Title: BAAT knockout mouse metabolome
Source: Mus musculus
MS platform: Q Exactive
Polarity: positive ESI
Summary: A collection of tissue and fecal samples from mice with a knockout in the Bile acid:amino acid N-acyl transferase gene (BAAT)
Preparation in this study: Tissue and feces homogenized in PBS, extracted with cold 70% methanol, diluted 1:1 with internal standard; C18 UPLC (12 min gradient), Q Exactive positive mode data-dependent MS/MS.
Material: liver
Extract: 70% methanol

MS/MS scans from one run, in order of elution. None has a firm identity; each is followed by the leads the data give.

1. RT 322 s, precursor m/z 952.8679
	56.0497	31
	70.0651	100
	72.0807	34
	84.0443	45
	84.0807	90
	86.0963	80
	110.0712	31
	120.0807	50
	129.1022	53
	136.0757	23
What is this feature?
Low-mass fragments fit 136.0757 C8H10NO+, 110.0712 C5H8N3+, 86.0963 C5H12N+, 84.0807 C5H10N+, 84.0443 C4H6NO+, 72.0807 C4H10N+, 70.0651 C4H8N+, 56.0497 C3H6N+. Formula: undetermined. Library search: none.

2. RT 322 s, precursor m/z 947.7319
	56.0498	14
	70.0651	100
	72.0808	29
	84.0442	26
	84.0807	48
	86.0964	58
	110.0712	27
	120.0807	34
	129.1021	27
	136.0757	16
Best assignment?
Low-mass fragments fit 136.0757 C8H10NO+, 110.0712 C5H8N3+, 86.0964 C5H12N+, 84.0807 C5H10N+, 84.0442 C4H6NO+, 72.0808 C4H10N+, 70.0651 C4H8N+, 56.0498 C3H6N+. Formula: undetermined. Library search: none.

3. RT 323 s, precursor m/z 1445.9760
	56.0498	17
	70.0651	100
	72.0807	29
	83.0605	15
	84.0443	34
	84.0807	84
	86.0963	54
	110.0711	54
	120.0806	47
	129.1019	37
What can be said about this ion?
Low-mass fragments fit 110.0711 C5H8N3+, 86.0963 C5H12N+, 84.0807 C5H10N+, 84.0443 C4H6NO+, 83.0605 C4H7N2+, 72.0807 C4H10N+, 70.0651 C4H8N+, 56.0498 C3H6N+. Formula: undetermined. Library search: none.

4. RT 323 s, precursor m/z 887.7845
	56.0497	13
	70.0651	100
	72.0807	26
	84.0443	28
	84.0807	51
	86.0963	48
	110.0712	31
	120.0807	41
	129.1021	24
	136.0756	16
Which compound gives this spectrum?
Low-mass fragments fit 136.0756 C8H10NO+, 110.0712 C5H8N3+, 86.0963 C5H12N+, 84.0807 C5H10N+, 84.0443 C4H6NO+, 72.0807 C4H10N+, 70.0651 C4H8N+, 56.0497 C3H6N+. Formula: undetermined. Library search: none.

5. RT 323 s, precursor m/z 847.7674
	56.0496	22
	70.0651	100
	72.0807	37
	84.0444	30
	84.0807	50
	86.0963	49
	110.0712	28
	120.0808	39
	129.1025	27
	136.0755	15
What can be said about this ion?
Low-mass fragments fit 136.0755 C8H10NO+, 110.0712 C5H8N3+, 86.0963 C5H12N+, 84.0807 C5H10N+, 84.0444 C4H6NO+, 72.0807 C4H10N+, 70.0651 C4H8N+, 56.0496 C3H6N+. Formula: undetermined. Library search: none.

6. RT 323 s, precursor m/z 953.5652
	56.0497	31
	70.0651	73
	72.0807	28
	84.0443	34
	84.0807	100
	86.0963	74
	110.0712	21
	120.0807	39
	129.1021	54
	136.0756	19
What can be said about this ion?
Low-mass fragments fit 136.0756 C8H10NO+, 110.0712 C5H8N3+, 86.0963 C5H12N+, 84.0807 C5H10N+, 84.0443 C4H6NO+, 72.0807 C4H10N+, 70.0651 C4H8N+, 56.0497 C3H6N+. Formula: undetermined. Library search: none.

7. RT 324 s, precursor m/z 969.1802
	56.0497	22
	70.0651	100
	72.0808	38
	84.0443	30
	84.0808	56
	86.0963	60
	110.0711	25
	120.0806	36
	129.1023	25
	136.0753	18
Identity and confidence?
Low-mass fragments fit 110.0711 C5H8N3+, 86.0963 C5H12N+, 84.0808 C5H10N+, 84.0443 C4H6NO+, 72.0808 C4H10N+, 70.0651 C4H8N+, 56.0497 C3H6N+. Formula: undetermined. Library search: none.

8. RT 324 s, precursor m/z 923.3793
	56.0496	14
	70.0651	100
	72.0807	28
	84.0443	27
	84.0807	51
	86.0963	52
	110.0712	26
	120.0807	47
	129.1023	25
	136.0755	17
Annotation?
Low-mass fragments fit 136.0755 C8H10NO+, 110.0712 C5H8N3+, 86.0963 C5H12N+, 84.0807 C5H10N+, 84.0443 C4H6NO+, 72.0807 C4H10N+, 70.0651 C4H8N+, 56.0496 C3H6N+. Formula: undetermined. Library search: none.

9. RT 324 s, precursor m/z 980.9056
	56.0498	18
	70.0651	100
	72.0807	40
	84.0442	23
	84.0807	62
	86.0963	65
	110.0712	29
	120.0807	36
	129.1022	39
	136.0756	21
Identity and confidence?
Low-mass fragments fit 136.0756 C8H10NO+, 110.0712 C5H8N3+, 86.0963 C5H12N+, 84.0807 C5H10N+, 84.0442 C4H6NO+, 72.0807 C4H10N+, 70.0651 C4H8N+, 56.0498 C3H6N+. Formula: undetermined. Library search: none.

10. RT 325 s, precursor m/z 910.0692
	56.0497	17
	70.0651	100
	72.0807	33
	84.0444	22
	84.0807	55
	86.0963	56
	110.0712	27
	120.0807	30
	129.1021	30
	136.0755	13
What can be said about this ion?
Low-mass fragments fit 136.0755 C8H10NO+, 110.0712 C5H8N3+, 86.0963 C5H12N+, 84.0807 C5H10N+, 84.0444 C4H6NO+, 72.0807 C4H10N+, 70.0651 C4H8N+, 56.0497 C3H6N+. Formula: undetermined. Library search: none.

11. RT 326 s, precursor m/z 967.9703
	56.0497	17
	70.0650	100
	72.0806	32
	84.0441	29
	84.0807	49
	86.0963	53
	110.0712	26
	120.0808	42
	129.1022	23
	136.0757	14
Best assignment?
Low-mass fragments fit 136.0757 C8H10NO+, 110.0712 C5H8N3+, 86.0963 C5H12N+, 84.0807 C5H10N+, 84.0441 C4H6NO+, 72.0806 C4H10N+, 70.0650 C4H8N+, 56.0497 C3H6N+. Formula: undetermined. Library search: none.

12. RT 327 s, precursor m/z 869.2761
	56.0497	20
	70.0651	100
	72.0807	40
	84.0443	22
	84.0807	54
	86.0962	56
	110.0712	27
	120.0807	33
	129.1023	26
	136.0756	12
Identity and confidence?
Low-mass fragments fit 136.0756 C8H10NO+, 110.0712 C5H8N3+, 86.0962 C5H12N+, 84.0807 C5H10N+, 84.0443 C4H6NO+, 72.0807 C4H10N+, 70.0651 C4H8N+, 56.0497 C3H6N+. Formula: undetermined. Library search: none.

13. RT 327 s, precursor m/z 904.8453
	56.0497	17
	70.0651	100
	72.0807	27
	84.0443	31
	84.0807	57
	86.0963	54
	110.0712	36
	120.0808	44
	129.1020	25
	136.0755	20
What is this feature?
Low-mass fragments fit 136.0755 C8H10NO+, 110.0712 C5H8N3+, 86.0963 C5H12N+, 84.0807 C5H10N+, 84.0443 C4H6NO+, 72.0807 C4H10N+, 70.0651 C4H8N+, 56.0497 C3H6N+. Formula: undetermined. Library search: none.

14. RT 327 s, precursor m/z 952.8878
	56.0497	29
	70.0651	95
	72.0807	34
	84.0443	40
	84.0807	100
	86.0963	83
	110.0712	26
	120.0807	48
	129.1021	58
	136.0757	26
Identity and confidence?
Low-mass fragments fit 136.0757 C8H10NO+, 110.0712 C5H8N3+, 86.0963 C5H12N+, 84.0807 C5H10N+, 84.0443 C4H6NO+, 72.0807 C4H10N+, 70.0651 C4H8N+, 56.0497 C3H6N+. Formula: undetermined. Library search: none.

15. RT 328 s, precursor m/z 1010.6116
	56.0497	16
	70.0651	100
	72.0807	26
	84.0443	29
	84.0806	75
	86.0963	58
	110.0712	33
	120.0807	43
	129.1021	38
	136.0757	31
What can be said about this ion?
Low-mass fragments fit 136.0757 C8H10NO+, 110.0712 C5H8N3+, 86.0963 C5H12N+, 84.0806 C5H10N+, 84.0443 C4H6NO+, 72.0807 C4H10N+, 70.0651 C4H8N+, 56.0497 C3H6N+. Formula: undetermined. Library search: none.
